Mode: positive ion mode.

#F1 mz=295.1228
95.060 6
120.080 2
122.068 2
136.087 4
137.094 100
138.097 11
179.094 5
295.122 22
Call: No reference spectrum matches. Ranked ion formulas (unconfirmed): C13H19N4O2S+, score 0.23. Small ions: 95.060 C5H7N2+. tR 37 s.

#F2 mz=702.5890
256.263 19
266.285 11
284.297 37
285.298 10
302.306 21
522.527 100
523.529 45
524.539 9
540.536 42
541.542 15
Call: Fragment formulas: 540.536 C34H70NO3+, 522.527 C34H68NO2+. A weak lead: HexCer 34:0;O2, C40H79NO8, [M+H]+. tR 640 s.

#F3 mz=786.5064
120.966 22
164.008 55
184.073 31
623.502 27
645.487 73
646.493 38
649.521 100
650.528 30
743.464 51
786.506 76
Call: Main product ions: 743.464 C41H69NaO8P+, 164.008 C2H8NNaO4P+. Ion formula probably C43H74NNaO8P+. Class: Glycerophospholipids. tR 675 s.

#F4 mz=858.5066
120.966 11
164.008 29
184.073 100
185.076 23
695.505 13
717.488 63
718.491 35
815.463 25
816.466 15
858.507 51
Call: Ion formula probably C49H74NNaO8P+. Class: Glycerophospholipids. Another ion of the same compound would help confirm this. tR 598 s.

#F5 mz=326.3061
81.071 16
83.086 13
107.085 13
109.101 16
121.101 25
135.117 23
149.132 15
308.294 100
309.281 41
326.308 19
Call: Assigned ions: 308.294 C20H38NO+, 135.117 C10H15+, 121.101 C9H13+, 109.101 C8H13+. A weak lead: NAE 18:1, C20H39NO2, [M+H]+. tR 491 s.

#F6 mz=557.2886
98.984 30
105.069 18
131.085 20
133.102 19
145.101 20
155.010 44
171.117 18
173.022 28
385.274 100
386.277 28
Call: Assigned ions: 385.274 C25H37O3+, 173.022 C3H10O6P+, 155.010 C3H8O5P+, 98.984 H4O4P+. A weak lead: LPG 22:6, C28H45O9P, [M+H]+. tR 417 s.

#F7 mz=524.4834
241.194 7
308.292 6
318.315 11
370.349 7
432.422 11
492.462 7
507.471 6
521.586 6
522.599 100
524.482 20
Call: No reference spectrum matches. No formula scored well. tR 732 s.

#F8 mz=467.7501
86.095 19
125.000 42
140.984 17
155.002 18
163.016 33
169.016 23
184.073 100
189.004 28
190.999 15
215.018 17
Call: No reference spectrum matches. No formula scored well. tR 612 s.

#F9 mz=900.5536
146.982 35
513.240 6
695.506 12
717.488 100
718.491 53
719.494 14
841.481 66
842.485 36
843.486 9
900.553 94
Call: Assigned ions: 841.481 C49H71NaO8P+, 718.491 C43H70NNaO4P+, 146.982 C2H5NaO4P+. Likely the lipid PC 44:12 (C52H80NO8P, [M+Na]+). tR 612 s.

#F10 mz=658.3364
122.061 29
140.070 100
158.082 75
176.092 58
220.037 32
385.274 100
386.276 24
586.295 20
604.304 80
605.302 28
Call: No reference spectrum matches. No formula scored well. Losses from the precursor: 3 H2O to 604.304. Small ions: 158.082 C7H12NO3+. tR 406 s.

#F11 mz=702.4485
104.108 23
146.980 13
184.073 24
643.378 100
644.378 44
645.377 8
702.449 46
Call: Composition C38H66NNaO7P+; not identified further. Another ion of the same compound would help confirm this. tR 524 s.

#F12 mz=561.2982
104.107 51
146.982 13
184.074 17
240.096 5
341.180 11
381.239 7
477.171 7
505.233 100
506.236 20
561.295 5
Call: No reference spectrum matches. No formula scored well. Losses from the precursor: C4H8 to 505.233. Small ions: 104.107 C5H14NO+. tR 394 s.

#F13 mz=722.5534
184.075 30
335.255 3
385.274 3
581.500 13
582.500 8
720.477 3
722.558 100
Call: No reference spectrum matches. Ranked ion formulas (unconfirmed): C40H77NNaO8+, score 0.10. tR 629 s.

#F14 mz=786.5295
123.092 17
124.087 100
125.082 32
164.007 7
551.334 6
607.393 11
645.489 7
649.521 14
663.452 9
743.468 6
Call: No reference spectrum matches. No formula scored well. Small ions: 124.087 C6H10N3+, 123.092 C7H11N2+. tR 710 s.

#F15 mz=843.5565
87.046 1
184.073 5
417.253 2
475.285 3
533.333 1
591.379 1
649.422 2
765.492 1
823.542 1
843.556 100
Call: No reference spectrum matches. No formula scored well. tR 647 s.

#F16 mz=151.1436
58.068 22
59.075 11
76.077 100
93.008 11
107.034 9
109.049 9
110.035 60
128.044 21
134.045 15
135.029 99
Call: Ion formula probably C6H19N2O2+. This spectrum alone may not be enough to confirm it. Much of the strong signal is not assigned to this ion. tR 17 s.

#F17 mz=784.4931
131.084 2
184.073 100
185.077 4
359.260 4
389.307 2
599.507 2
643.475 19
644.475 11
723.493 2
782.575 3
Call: Fragment formulas: 643.475 C43H63O4+, 359.260 C23H35O3+. Ion formula probably C45H71NO8P+. Class: Glycerophospholipids. tR 575 s.

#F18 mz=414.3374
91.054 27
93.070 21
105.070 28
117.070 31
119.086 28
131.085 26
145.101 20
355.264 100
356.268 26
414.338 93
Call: Main product ions: 355.264 C24H35O2+, 119.086 C9H11+, 117.070 C9H9+, 105.070 C8H9+. Likely the lipid FA 22:6 ester of choline (C27H44NO2, [M]+). tR 442 s.

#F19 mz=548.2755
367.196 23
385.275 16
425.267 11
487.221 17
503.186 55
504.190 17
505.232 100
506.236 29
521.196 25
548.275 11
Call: Main product ions: 505.232 C25H39NaO7P+, 487.221 C25H37NaO6P+. Composition C27H44NNaO7P+; not identified further. tR 409 s.

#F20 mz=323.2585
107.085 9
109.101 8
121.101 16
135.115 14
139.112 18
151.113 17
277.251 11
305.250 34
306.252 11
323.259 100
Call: Fragments: 277.251 C19H33O+, 151.113 C10H15O+, 139.112 C9H15O+, 121.101 C9H13+. Likely formula C20H34O3 ([M+H]+, ion C20H35O3+). tR 521 s.
Chance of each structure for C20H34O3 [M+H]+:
  0.47 CCCc1oc(CCCCCCCCCCC(=O)O)c(C)c1C
  0.04 CC1=C(CCC(C)CCCC(C)CC(=O)O)C(C)(C)CCC1=O
  0.49 none of these

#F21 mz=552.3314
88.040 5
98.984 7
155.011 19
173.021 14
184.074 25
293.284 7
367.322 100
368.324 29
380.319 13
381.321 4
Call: Fragment formulas: 367.322 C23H43O3+, 293.284 C20H37O+, 173.021 C3H10O6P+, 155.011 C3H8O5P+, 98.984 H4O4P+, 88.040 C3H6NO2+. A weak lead: LPS 20:1, C26H50NO9P, [M+H]+. tR 459 s.

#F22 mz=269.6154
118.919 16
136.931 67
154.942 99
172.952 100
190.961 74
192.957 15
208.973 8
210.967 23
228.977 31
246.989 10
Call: Reads as inorganic or metal-containing ion. tR 391 s.

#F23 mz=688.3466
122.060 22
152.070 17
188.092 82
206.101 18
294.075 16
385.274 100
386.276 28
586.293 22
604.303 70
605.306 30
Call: Fragment formulas: 385.274 C25H37O3+, 188.092 C8H14NO4+. Tentatively CCC=CCC=CCC=CCC=CCC=CCC=CCCC(=O)OC(CO)COP(=O)(O)OCCNCC1(O)OCC(O)C(O)C1O or a related isomer (C33H54NO12P, [M+H]+). tR 400 s.
Chance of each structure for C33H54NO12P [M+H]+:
  0.37 CCC=CCC=CCC=CCC=CCC=CCC=CCCC(=O)OC(CO)COP(=O)(O)OCCNCC1(O)OCC(O)C(O)C1O
  0.33 CCC=CCC=CCC=CCC=CCC=CCC=CCCC(=O)OCC(O)COP(=O)(O)OCCNCC1(O)OCC(O)C(O)C1O
  0.30 none of these

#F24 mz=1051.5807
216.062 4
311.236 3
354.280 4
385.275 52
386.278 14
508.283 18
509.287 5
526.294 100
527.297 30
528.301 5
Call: Ion formula probably C54H89N2O14P2+. Much of the strong signal is not assigned to this ion. tR 408 s.

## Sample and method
Source given for the study: food metagenome
Acquired on: maXis
Preparation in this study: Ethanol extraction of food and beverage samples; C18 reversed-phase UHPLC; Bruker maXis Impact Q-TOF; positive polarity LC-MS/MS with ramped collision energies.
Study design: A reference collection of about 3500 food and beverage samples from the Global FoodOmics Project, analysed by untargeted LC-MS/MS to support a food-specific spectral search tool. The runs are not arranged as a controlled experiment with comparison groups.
This injection: method: C18 RP-UHPLC, Bruker maXis Impact Q-TOF, positive mode LC-MS/MS; material: food and beverage; extract: ethanol
Title: Global Foodomics dataset 3500
